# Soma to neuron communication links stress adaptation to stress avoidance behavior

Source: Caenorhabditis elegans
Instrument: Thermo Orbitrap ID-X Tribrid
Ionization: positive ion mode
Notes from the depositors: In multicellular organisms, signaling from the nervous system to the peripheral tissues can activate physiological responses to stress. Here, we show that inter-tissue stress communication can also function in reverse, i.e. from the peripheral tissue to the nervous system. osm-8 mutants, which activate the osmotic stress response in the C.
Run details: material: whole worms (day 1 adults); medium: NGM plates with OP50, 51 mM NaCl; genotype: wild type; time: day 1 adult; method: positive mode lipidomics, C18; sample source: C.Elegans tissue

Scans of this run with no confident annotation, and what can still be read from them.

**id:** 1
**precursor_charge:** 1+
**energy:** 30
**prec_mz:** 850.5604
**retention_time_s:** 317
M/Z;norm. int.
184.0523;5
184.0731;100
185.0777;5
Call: Probably PS 41:6, C47H80NO10P, as [M+H]+. Estimated probability 0.72.
Peak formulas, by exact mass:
  184.0731: C5H15NO4P+

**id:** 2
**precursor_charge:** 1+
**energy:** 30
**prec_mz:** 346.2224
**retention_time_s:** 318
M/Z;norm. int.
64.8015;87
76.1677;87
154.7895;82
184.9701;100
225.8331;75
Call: Tentative composition C17H32NO6+. A better scan would help confirm this. Some main peaks are unassigned, so the spectrum may be mixed.

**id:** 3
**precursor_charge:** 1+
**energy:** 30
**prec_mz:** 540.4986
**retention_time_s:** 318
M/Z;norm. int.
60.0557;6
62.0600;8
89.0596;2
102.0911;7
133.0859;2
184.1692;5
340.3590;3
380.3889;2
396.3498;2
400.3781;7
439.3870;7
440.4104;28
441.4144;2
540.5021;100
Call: By mass alone: 133.0859 C6H13O3+, 102.0911 C5H12NO+, 89.0596 C4H9O2+, 62.0600 C2H8NO+. Formula: undetermined. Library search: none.
